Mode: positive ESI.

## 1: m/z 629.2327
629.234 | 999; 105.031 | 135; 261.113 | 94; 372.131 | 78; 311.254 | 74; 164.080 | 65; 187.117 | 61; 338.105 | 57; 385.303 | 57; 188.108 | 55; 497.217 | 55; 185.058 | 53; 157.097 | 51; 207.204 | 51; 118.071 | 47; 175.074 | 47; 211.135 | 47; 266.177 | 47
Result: Composition C34H38NaO10+; not identified further. This ion alone may not settle the call. Eluted at 6.9 min.

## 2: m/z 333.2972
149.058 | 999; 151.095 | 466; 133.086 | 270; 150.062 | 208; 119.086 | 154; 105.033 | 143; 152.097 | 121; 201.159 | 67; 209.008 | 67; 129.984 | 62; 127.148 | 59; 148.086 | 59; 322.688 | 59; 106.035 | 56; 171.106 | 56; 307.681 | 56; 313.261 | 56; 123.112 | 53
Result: Composition C19H41O4+; not identified further. A better scan would help confirm this. Some main peaks are unassigned, so the spectrum may be mixed. Eluted at 6.9 min.

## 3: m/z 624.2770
163.074 | 999 C10H11O2+; 105.032 | 377 C7H5O+; 369.132 | 228 C21H21O6+; 221.117 | 213 C13H17O3+; 337.103 | 179; 164.077 | 118; 445.366 | 83; 106.035 | 81; 427.354 | 80; 622.030 | 65; 428.355 | 64; 261.105 | 60; 446.366 | 60; 109.099 | 57 C8H13+; 311.257 | 54; 338.109 | 54 C12H20NO10+; 427.170 | 52 C24H27O7+; 435.321 | 52
Result: C34H42NO10+; most likely C34H38O10 as [M+NH4]+. No structure assigned. Class: Benzene and substituted derivatives. A better scan would help confirm this. Eluted at 6.9 min.

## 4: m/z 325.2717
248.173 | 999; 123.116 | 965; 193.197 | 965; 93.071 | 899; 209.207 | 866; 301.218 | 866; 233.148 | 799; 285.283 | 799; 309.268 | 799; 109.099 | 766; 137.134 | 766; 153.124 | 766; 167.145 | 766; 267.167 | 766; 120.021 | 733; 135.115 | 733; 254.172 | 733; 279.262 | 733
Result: Tentative composition C20H37O3+. A better scan would help confirm this. Eluted at 7.0 min.

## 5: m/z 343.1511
163.074 | 999 C10H11O2+; 105.034 | 464 C7H5O+; 164.077 | 146; 325.203 | 65; 106.035 | 60; 208.216 | 58; 341.270 | 56; 152.059 | 54; 305.138 | 54 C17H21O5+ (loss of C3H2); 307.189 | 54; 181.018 | 52; 322.691 | 52; 149.133 | 49 C11H17+; 200.010 | 49; 307.249 | 49; 333.219 | 49; 121.062 | 47 C8H9O+; 133.099 | 47 C10H13+
Result: [M+H]+ of C20H22O5; a weak lead is Di(propylene glycol) dibenzoate, CC(COCC(C)OC(=O)c1ccccc1)OC(=O)c1ccccc1 or something close to it. A better scan would help confirm this. Eluted at 7.0 min.
Structure candidates for C20H22O5 [M+H]+, most likely first: Di(propylene glycol) dibenzoate, CC(COCC(C)OC(=O)c1ccccc1)OC(=O)c1ccccc1 0.33; 2-(2-benzoyloxypropoxy)propyl benzoate, CC(COC(=O)c1ccccc1)OCC(C)OC(=O)c1ccccc1 0.19; 3-(3-benzoyloxypropoxy)propyl benzoate, O=C(OCCCOCCCOC(=O)c1ccccc1)c1ccccc1 0.10; 3-(2-benzoyloxypropoxy)propyl benzoate, CC(COCCCOC(=O)c1ccccc1)OC(=O)c1ccccc1 0.03; none of these 0.35

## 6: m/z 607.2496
163.074 | 999 C10H11O2+; 105.032 | 497 C7H5O+; 164.077 | 184; 605.275 | 178; 221.119 | 120; 419.323 | 99; 143.009 | 76; 175.113 | 73; 273.220 | 73 C19H29O+; 185.131 | 70 C14H17+; 427.170 | 70; 224.020 | 67; 273.167 | 67 C14H25O5+; 455.361 | 67; 124.053 | 64; 131.081 | 64; 145.049 | 64 C6H9O4+; 172.087 | 64
Result: Tentative composition C34H39O10+. This ion alone may not settle the call. Eluted at 7.0 min.

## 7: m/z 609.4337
609.434 | 999 precursor; 531.386 | 887 C29H55O8+ (loss of C6H6); 395.367 | 373 C29H47+; 532.389 | 233; 396.367 | 226; 163.074 | 209 C10H11O2+; 526.429 | 149; 601.427 | 118; 133.085 | 81; 527.435 | 75; 411.363 | 65 C29H47O+; 603.909 | 65; 509.400 | 60; 221.115 | 58 C13H17O3+; 124.080 | 55; 430.368 | 47; 353.318 | 46 C26H41+; 134.088 | 45
Result: Tentative composition C35H61O8+. This ion alone may not settle the call. Eluted at 7.0 min.

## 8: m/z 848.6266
848.631 | 999 precursor; 831.599 | 69 C42H87O15+ (loss of NH3); 832.602 | 33; 177.109 | 25 C8H17O4+; 285.275 | 24 C18H37O2+; 133.085 | 17 C6H13O3+; 833.606 | 15; 397.241 | 10 C18H37O9+; 441.261 | 9 C27H37O5+; 329.303 | 9 C20H41O3+; 846.520 | 9; 309.190 | 8 C14H29O7+; 117.094 | 8; 373.344 | 8 C26H45O+; 457.295 | 6; 700.529 | 6 C39H74NO9+; 89.056 | 6; 365.133 | 6
Result: Composition C42H90NO15+; not identified further. Class: Organooxygen compounds. A better scan would help confirm this. Eluted at 7.2 min.

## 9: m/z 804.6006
804.603 | 999 precursor; 787.574 | 69 C40H83O14+ (loss of NH3); 788.579 | 26; 133.083 | 23; 221.134 | 20; 329.301 | 16 C20H41O3+; 177.111 | 16 C8H17O4+; 789.585 | 15; 117.087 | 13; 591.360 | 11 C26H55O14+; 265.160 | 10 C19H21O+; 97.103 | 9; 373.331 | 8 C22H45O4+; 285.279 | 8 C18H37O2+; 465.283 | 8; 365.137 | 8; 769.552 | 8; 159.117 | 7 C12H15+
Result: C40H86NO14+; most likely C40H82O14 as [M+NH4]+. No structure assigned. Class: Organooxygen compounds. A better scan would help confirm this. Eluted at 7.2 min.
Structure candidates for C40H82O14 [M+NH4]+, most likely first: CCCCCCCCCCCCCCOCCOCCOCCOCCOCCOCCOCCOCCOCCOCCOCCOCCOCCO 0.33; none of these 0.67

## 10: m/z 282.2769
282.278 | 999 precursor; 265.250 | 251 C18H33O+ (loss of NH3); 247.241 | 247 C18H31+ (loss of H2O + NH3); 121.100 | 148 C9H13+; 142.122 | 124 C8H16NO+; 177.164 | 113; 170.151 | 111; 111.079 | 103 C7H11O+; 135.115 | 101 C10H15+; 205.191 | 93; 165.164 | 87 C12H21+; 209.189 | 86 C14H25O+ (loss of C4H11N); 93.069 | 84 C7H9+; 184.169 | 84 C11H22NO+ (loss of C7H14); 198.180 | 82; 207.210 | 82 C15H27+ (loss of C3H9NO); 97.064 | 80 C6H9O+; 111.116 | 80 C8H15+
Result: C18H36NO+; most likely C18H35NO as [M+H]+. No structure assigned. Class: Fatty Acyls. Eluted at 7.2 min.

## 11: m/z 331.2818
313.274 | 999 C19H37O3+ (loss of H2O); 149.059 | 908; 239.236 | 603 C16H31O+ (loss of C3H8O3); 109.100 | 217 C8H13+; 314.275 | 208; 95.084 | 199 C7H11+; 240.241 | 185; 105.032 | 176; 150.063 | 126; 137.130 | 108 C10H17+; 257.248 | 108 C16H33O2+ (loss of C3H6O2); 110.110 | 88; 258.250 | 88; 123.115 | 73 C9H15+; 97.097 | 70; 200.083 | 70; 179.169 | 67; 276.252 | 67
Result: Tentative composition C19H39O4+. A better scan would help confirm this. Eluted at 7.2 min.

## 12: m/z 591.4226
411.360 | 999 C29H47O+; 412.364 | 334; 429.369 | 152 C29H49O2+; 591.425 | 130 precursor; 413.367 | 96; 430.369 | 43
Result: [M+H]+ of C35H58O7; a weak lead is CCC(CCC(C)C1CCC2C3C(=O)C=C4CC(OC5OC(CO)C(O)C(O)C5O)CCC4(C)C3CCC12C)C(C)C or something close to it. Class: Steroids and steroid derivatives. Eluted at 7.2 min.
Structure candidates for C35H58O7 [M+H]+, most likely first: CCC(CCC(C)C1CCC2C3C(=O)C=C4CC(OC5OC(CO)C(O)C(O)C5O)CCC4(C)C3CCC12C)C(C)C 0.58; none of these 0.42

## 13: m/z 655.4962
133.085 | 999 C6H13O3+; 655.498 | 953 precursor; 329.303 | 475 C20H41O3+; 177.111 | 390 C8H17O4+; 285.278 | 387 C18H37O2+; 459.278 | 320 C20H43O11+; 221.135 | 238 C10H21O5+; 338.107 | 207; 265.162 | 192 C12H25O6+; 134.088 | 155; 339.104 | 134; 397.243 | 134 C18H37O9+; 460.282 | 125; 415.256 | 110 C18H39O10+; 283.169 | 104 C19H23O2+; 286.280 | 100; 178.115 | 94; 611.467 | 94 C32H67O10+ (loss of C2H4O)
Result: C34H71O11+; most likely C34H70O11 as [M+H]+. No structure assigned. Eluted at 7.3 min.
Structure candidates for C34H70O11 [M+H]+, most likely first: CCCCCCCCCCCCCCOCCOCCOCCOCCOCCOCCOCCOCCOCCOCCO 0.38; none of these 0.62

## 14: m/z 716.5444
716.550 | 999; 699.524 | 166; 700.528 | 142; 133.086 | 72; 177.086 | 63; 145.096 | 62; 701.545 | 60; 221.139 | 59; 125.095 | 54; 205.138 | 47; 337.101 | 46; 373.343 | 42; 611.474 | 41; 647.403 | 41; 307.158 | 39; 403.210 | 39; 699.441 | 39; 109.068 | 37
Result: Tentative composition C36H78NO12+. A better scan would help confirm this. Eluted at 7.3 min.

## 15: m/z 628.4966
628.499 | 999 precursor; 611.470 | 361 C32H67O10+ (loss of NH3); 612.473 | 120; 177.110 | 72 C8H17O4+; 415.253 | 58 C18H39O10+; 133.085 | 57 C6H13O3+; 285.277 | 49 C18H37O2+; 221.138 | 38 C10H21O5+; 613.483 | 32; 329.308 | 29; 373.330 | 28; 330.305 | 23; 265.166 | 23; 241.250 | 21 C16H33O+; 416.259 | 17; 286.280 | 16; 309.187 | 16 C14H29O7+; 567.442 | 16 C30H63O9+ (loss of C2H7NO)
Result: [M+NH4]+ of C32H66O10; a weak lead is CCCCCCCCCCCCCCOCCOCCOCCOCCOCCOCCOCCOCCOCCO or something close to it. Class: Organooxygen compounds. Eluted at 7.3 min.
Structure candidates for C32H66O10 [M+NH4]+, most likely first: CCCCCCCCCCCCCCOCCOCCOCCOCCOCCOCCOCCOCCOCCO 0.51; none of these 0.49

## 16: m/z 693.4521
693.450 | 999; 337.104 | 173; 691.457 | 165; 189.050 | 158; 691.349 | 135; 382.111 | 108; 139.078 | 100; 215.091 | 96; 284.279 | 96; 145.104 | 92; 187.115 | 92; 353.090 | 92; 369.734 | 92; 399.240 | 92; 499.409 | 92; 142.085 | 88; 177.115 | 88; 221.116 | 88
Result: Tentative composition C34H70KO11+. This ion alone may not settle the call. Eluted at 7.3 min.

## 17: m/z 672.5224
672.524 | 999 precursor; 655.497 | 188 C34H71O11+ (loss of NH3); 656.501 | 76; 459.276 | 50 C20H43O11+; 221.139 | 47 C10H21O5+; 657.503 | 37; 133.085 | 33 C6H13O3+; 177.111 | 29 C8H17O4+; 285.274 | 26 C18H37O2+; 329.301 | 24 C20H41O3+; 327.200 | 24 C14H31O8+; 365.126 | 19; 611.471 | 18 C32H67O10+ (loss of C2H7NO); 658.506 | 18; 670.437 | 17; 369.153 | 16; 670.469 | 16; 105.032 | 16 C7H5O+
Result: Tentative composition C34H74NO11+. This ion alone may not settle the call. Eluted at 7.3 min.

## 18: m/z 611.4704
611.471 | 999 precursor; 133.085 | 859 C6H13O3+; 177.111 | 419 C8H17O4+; 415.251 | 393 C18H39O10+; 221.133 | 385 C17H17+; 285.277 | 353 C18H37O2+; 329.301 | 336 C20H41O3+; 265.158 | 296 C19H21O+; 175.095 | 161 C8H15O4+; 223.142 | 158; 397.246 | 158; 134.090 | 123; 242.253 | 112; 286.282 | 112; 309.189 | 109 C14H29O7+; 451.314 | 106; 330.305 | 103; 197.223 | 100 C14H29+
Result: C32H67O10+; most likely C32H66O10 as [M+H]+. No structure assigned. Eluted at 7.3 min.
Structure candidates for C32H66O10 [M+H]+, most likely first: CCCCCCCCCCCCCCOCCOCCOCCOCCOCCOCCOCCOCCOCCO 0.38; CC(C)(C)OCCCCCCCCCCCCOCCOCCOCCOCCOCCOCCOCCOCCO 0.06; CCCCCCCCCCCCOCCC(C)OCCOCCOCCOCCOCCOCCOCCOCCO 0.04; CCCCCCCCCCCCOCCCCOCCOCCOCCOCCOCCOCCOCCOCCO 0.04; none of these 0.48

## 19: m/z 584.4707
584.472 | 999 precursor; 567.446 | 659 C30H63O9+ (loss of NH3); 568.449 | 245; 371.227 | 128 C16H35O9+; 133.086 | 108 C6H13O3+; 177.111 | 89 C8H17O4+; 285.276 | 86 C18H37O2+; 569.451 | 55; 581.365 | 53; 329.305 | 51; 479.397 | 40 C26H55O7+; 221.138 | 38 C10H21O5+; 197.223 | 32 C14H29+; 286.284 | 28; 309.191 | 27
Result: [M+NH4]+ of C30H62O9; a weak lead is CCCCCCCCCCCCCCOCCOCCOCCOCCOCCOCCOCCOCCO or something close to it. Class: Organooxygen compounds. Eluted at 7.3 min.
Structure candidates for C30H62O9 [M+NH4]+, most likely first: CCCCCCCCCCCCCCOCCOCCOCCOCCOCCOCCOCCOCCO 0.51; none of these 0.49

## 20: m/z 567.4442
133.085 | 999 C6H13O3+; 177.111 | 577 C8H17O4+; 285.277 | 563 C18H37O2+; 567.443 | 554 precursor; 241.253 | 352 C16H33O+; 371.226 | 301 C16H35O9+; 329.303 | 295 C20H41O3+; 265.166 | 166 C12H25O6+; 179.126 | 155 C8H19O4+; 134.089 | 135; 197.222 | 107; 327.197 | 107 C14H31O8+; 435.376 | 107; 178.114 | 104; 479.376 | 104 C29H51O5+ (loss of CH12O4); 205.143 | 101 C10H21O4+; 286.282 | 101; 117.090 | 96 C6H13O2+
Result: C30H63O9+; most likely C30H62O9 as [M+H]+. No structure assigned. Eluted at 7.3 min.
Structure candidates for C30H62O9 [M+H]+, most likely first: CCCCCCCCCCCCCCOCCOCCOCCOCCOCCOCCOCCOCCO 0.43; CC(C)(C)OCCCCCCCCCCCCOCCOCCOCCOCCOCCOCCOCCO 0.06; none of these 0.51

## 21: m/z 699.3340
177.090 | 999 C11H13O2+; 377.194 | 538 C21H29O6+; 337.103 | 502; 105.032 | 231 C7H5O+; 338.107 | 159; 577.295 | 156 C31H45O10+; 378.197 | 111; 178.090 | 100; 505.235 | 76 C27H37O9+; 506.244 | 59; 106.033 | 54; 337.163 | 54 C18H25O6+; 111.044 | 44 C6H7O2+; 379.194 | 42 C17H31O9+; 578.303 | 41
Result: Tentative composition C38H51O12+. This ion alone may not settle the call. Eluted at 7.3 min.

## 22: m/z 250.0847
232.074 | 999 C16H10NO+ (loss of H2O); 233.078 | 298; 204.076 | 229; 250.084 | 205 precursor; 203.072 | 197; 176.060 | 177; 129.048 | 60; 171.002 | 58; 222.090 | 52 C15H12NO+ (loss of CO); 104.051 | 50 C7H6N+; 179.060 | 50; 205.085 | 48; 207.083 | 48; 91.058 | 46; 128.046 | 46; 167.137 | 46; 127.056 | 44; 170.054 | 44
Result: C16H12NO2+; most likely C16H11NO2 as [M+H]+. No structure assigned. A better scan would help confirm this. Eluted at 7.3 min.

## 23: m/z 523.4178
523.419 | 999 precursor; 133.085 | 739; 177.111 | 579; 327.201 | 439 C14H31O8+; 285.277 | 400 C18H37O2+; 329.300 | 254 C20H41O3+; 435.364 | 234 C24H51O6+ (loss of C4H8O2); 197.226 | 225 C14H29+; 221.138 | 221; 479.392 | 185 C26H55O7+ (loss of C2H4O); 239.147 | 182 C10H23O6+; 134.086 | 179; 241.252 | 176 C16H33O+; 391.348 | 153; 125.132 | 146 C9H17+; 286.282 | 143; 507.358 | 133; 263.235 | 124 C18H31O+
Result: Tentative composition C28H59O8+. Eluted at 7.3 min.
Structure candidates for C28H58O8 [M+H]+, most likely first: CCCCCCCCCCCCCCOCCOCCOCCOCCOCCOCCOCCO 0.38; none of these 0.62

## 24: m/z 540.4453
523.419 | 999 C28H59O8+ (loss of NH3); 540.446 | 614 precursor; 524.422 | 233; 327.200 | 152 C14H31O8+; 133.086 | 129; 177.111 | 112; 285.278 | 109 C18H37O2+; 329.304 | 77; 221.137 | 53; 525.424 | 46
Result: [M+NH4]+ of C28H58O8; a weak lead is CCCCCCCCCCCCCCOCCOCCOCCOCCOCCOCCOCCO or something close to it. Class: Organooxygen compounds. Eluted at 7.3 min.
Structure candidates for C28H58O8 [M+NH4]+, most likely first: CCCCCCCCCCCCCCOCCOCCOCCOCCOCCOCCOCCO 0.65; none of these 0.35

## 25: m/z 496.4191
479.394 | 999 C26H55O7+ (loss of NH3); 480.396 | 268; 496.419 | 249 precursor; 283.174 | 205 C12H27O7+; 133.085 | 138; 285.277 | 94; 177.111 | 88; 481.399 | 49
Result: [M+NH4]+ of C26H54O7; a weak lead is 3,6,9,12,15,18-Hexaoxadotriacontan-1-ol, CCCCCCCCCCCCCCOCCOCCOCCOCCOCCOCCO or something close to it. Class: Organooxygen compounds. Eluted at 7.3 min.
Structure candidates for C26H54O7 [M+NH4]+, most likely first: 3,6,9,12,15,18-Hexaoxadotriacontan-1-ol, CCCCCCCCCCCCCCOCCOCCOCCOCCOCCOCCO 0.66; none of these 0.34

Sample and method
Species: Homo sapiens
Mass spectrometer: maXis
Study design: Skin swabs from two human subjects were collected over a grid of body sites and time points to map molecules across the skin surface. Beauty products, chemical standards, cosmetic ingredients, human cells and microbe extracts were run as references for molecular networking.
Sample metadata: material: skin swab
Dataset: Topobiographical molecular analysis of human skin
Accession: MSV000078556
